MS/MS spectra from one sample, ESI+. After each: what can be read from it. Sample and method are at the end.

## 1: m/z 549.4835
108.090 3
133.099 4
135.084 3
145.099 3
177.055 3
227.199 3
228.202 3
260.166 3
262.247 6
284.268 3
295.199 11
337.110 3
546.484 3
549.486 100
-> Tentative composition C33H66NaO4+. This ion alone may not settle the call. RT 733 s.

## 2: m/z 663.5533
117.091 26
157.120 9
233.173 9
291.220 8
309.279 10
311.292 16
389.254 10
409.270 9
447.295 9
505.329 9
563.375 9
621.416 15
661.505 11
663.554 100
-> Tentative composition C41H75O6+. RT 734 s.

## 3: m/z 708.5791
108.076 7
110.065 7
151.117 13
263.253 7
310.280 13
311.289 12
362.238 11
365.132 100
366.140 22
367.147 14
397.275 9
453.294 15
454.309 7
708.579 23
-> Unassigned. RT 734 s.

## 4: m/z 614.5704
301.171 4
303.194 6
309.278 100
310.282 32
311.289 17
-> C37H76NO5+; most likely C37H72O5 as [M+NH4]+. No structure assigned. RT 736 s.
Assigned peaks: m/z 309.278 C20H37O2+

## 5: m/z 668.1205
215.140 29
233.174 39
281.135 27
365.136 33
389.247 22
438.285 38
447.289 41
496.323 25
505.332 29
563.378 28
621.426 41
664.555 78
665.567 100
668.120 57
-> Unassigned. RT 737 s.

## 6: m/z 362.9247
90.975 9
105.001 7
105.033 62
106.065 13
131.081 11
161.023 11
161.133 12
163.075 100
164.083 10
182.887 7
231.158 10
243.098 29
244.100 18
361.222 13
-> By mass alone: 131.081 C5H11N2O2+, 106.065 C7H8N+. RT 738 s.

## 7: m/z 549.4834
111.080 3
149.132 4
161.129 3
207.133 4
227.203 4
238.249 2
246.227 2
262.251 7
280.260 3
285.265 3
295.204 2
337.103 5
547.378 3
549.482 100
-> Tentative composition C33H66NaO4+. This ion alone may not settle the call. RT 739 s.

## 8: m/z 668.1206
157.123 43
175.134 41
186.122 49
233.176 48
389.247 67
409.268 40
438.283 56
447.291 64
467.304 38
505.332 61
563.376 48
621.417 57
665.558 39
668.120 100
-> No confident match or formula. RT 743 s.

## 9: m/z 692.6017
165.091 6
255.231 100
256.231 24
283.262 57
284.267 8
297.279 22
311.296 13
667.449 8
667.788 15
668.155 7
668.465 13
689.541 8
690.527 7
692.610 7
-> Ranked ion formulas (unconfirmed): C39H82NO8+, score 0.25. RT 746 s.

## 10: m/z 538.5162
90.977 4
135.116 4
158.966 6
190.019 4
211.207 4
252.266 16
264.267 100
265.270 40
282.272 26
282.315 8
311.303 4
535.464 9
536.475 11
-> C34H68NO3+; most likely C34H67NO3 as [M+H]+. No structure assigned. Class: Sphingolipids. This scan alone may not settle the call. RT 749 s.
Assigned peaks: m/z 282.315 C19H40N+; m/z 264.267 C18H34N+; m/z 135.116 C10H15+

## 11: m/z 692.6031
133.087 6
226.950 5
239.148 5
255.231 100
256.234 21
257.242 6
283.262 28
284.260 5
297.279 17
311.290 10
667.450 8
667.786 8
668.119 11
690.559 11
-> Ranked ion formulas (unconfirmed): C39H82NO8+, score 0.17. RT 752 s.

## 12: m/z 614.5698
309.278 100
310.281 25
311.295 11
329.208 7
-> C37H76NO5+; most likely C37H72O5 as [M+NH4]+. No structure assigned. RT 754 s.
Assigned peaks: m/z 311.295 C20H39O2+; m/z 309.278 C20H37O2+

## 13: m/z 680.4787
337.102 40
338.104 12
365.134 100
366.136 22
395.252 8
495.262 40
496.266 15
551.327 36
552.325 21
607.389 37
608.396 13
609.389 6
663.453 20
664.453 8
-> Tentative composition C42H67NO4P+. This scan alone may not settle the call. RT 756 s.

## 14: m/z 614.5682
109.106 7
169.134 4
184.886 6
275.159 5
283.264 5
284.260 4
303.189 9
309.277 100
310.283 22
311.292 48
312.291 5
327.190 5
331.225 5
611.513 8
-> C37H76NO5+; most likely C37H72O5 as [M+NH4]+. No structure assigned. This scan alone may not settle the call. RT 758 s.
Assigned peaks: m/z 311.292 C20H39O2+; m/z 309.277 C20H37O2+

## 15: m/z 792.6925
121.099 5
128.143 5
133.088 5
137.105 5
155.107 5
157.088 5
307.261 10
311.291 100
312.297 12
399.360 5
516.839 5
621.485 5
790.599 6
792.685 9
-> By mass alone: 155.107 C9H15O2+, 128.143 C8H18N+. RT 758 s.

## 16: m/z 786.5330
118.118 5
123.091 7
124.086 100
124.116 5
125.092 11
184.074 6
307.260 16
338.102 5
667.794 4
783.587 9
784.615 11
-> By mass alone: 124.086 C6H10N3+, 123.091 C7H11N2+. RT 759 s.

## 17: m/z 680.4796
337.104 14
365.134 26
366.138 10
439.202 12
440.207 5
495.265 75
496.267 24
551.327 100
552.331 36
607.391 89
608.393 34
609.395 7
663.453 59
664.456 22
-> [M+NH4]+ of C42H63O4P, probably Tris(2,4-di-tert-butylphenyl)phosphate, CC(C)(C)c1ccc(OP(=O)(Oc2ccc(C(C)(C)C)cc2C(C)(C)C)Oc2ccc(C(C)(C)C)cc2C(C)(C)C)c(C(C)(C)C)c1. Class: Organic phosphoric acids and derivatives. RT 760 s.
Ranked candidates for C42H63O4P [M+NH4]+: Tris(2,4-di-tert-butylphenyl)phosphate, CC(C)(C)c1ccc(OP(=O)(Oc2ccc(C(C)(C)C)cc2C(C)(C)C)Oc2ccc(C(C)(C)C)cc2C(C)(C)C)c(C(C)(C)C)c1, p=79%; other, p=21%
Assigned peaks: m/z 663.453 C42H64O4P+ loss of NH3; m/z 607.391 C38H56O4P+ loss of C4H11N; m/z 551.327 C34H48O4P+; m/z 495.265 C30H40O4P+; m/z 439.202 C26H32O4P+

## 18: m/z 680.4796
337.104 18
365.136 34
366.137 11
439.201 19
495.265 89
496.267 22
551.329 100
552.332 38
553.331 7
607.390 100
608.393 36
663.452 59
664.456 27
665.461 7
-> [M+NH4]+ of C42H63O4P, probably Tris(2,4-di-tert-butylphenyl)phosphate, CC(C)(C)c1ccc(OP(=O)(Oc2ccc(C(C)(C)C)cc2C(C)(C)C)Oc2ccc(C(C)(C)C)cc2C(C)(C)C)c(C(C)(C)C)c1. Class: Organic phosphoric acids and derivatives. RT 761 s.
Ranked candidates for C42H63O4P [M+NH4]+: Tris(2,4-di-tert-butylphenyl)phosphate, CC(C)(C)c1ccc(OP(=O)(Oc2ccc(C(C)(C)C)cc2C(C)(C)C)Oc2ccc(C(C)(C)C)cc2C(C)(C)C)c(C(C)(C)C)c1, p=80%; other, p=20%
Assigned peaks: m/z 663.452 C42H64O4P+ loss of NH3; m/z 607.390 C38H56O4P+ loss of C4H11N; m/z 551.329 C34H48O4P+; m/z 495.265 C30H40O4P+; m/z 439.201 C26H32O4P+

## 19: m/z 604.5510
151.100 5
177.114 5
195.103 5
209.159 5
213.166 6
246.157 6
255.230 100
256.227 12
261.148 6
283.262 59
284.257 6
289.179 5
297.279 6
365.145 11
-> Ranked ion formulas (unconfirmed): C35H74NO6+, score 0.19. RT 762 s.

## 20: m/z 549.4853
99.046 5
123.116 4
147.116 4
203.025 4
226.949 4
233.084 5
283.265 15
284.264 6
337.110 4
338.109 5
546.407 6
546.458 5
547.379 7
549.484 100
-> Tentative composition C33H66NaO4+. This ion alone may not settle the call. RT 764 s.

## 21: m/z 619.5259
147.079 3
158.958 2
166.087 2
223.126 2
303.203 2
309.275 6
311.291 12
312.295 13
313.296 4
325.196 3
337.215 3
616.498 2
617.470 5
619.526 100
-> Tentative composition C39H71O5+. This scan alone may not settle the call. RT 764 s.

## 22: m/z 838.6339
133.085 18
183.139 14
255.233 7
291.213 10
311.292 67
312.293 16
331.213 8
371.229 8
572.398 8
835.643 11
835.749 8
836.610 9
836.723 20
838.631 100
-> Tentative composition C46H89NNaO10+. This ion alone may not settle the call. RT 766 s.

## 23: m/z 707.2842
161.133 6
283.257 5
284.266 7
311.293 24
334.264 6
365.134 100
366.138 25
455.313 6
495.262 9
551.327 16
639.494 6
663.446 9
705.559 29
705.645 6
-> Tentative composition C40H44NaO10+. This scan alone may not settle the call. RT 766 s.
Assigned peaks: m/z 495.262 C35H36NaO+; m/z 365.134 C20H22NaO5+; m/z 161.133 C12H17+

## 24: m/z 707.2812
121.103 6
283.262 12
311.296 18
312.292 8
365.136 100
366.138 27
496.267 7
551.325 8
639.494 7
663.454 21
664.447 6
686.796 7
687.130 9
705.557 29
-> Tentative composition C40H44NaO10+. RT 767 s.

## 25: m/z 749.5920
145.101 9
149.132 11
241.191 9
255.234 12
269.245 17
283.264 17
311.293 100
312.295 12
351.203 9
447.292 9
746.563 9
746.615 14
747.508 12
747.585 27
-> By mass alone: 149.132 C11H17+, 145.101 C11H13+. RT 769 s.

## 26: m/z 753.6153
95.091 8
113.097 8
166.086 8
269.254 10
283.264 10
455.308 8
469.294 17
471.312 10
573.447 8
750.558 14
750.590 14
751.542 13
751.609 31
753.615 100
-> By mass alone: 166.086 C9H12NO2+. RT 772 s.

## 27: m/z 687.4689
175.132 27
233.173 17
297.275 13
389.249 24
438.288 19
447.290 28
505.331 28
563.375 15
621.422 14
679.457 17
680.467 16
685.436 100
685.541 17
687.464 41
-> No annotation. RT 773 s.

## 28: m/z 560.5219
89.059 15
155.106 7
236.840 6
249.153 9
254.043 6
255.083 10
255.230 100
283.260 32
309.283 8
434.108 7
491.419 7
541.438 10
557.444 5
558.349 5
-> C33H70NO5+; most likely C33H66O5 as [M+NH4]+. No structure assigned. This scan alone may not settle the call. RT 781 s.
Assigned peaks: m/z 255.230 C16H31O2+; m/z 155.106 C9H15O2+

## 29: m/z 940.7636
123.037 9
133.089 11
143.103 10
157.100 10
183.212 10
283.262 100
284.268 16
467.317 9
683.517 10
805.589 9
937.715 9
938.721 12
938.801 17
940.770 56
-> By mass alone: 157.100 C12H13+. RT 781 s.

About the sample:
Organism or sample type: Homo sapiens
Acquired on: maXis
Study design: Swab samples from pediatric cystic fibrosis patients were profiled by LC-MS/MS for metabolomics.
Sample metadata: clinical group: pediatric cystic fibrosis; method: maXis LC-MS/MS
Dataset: Pediatric CF samples
Tags: Cystic fibrosis, pediatric
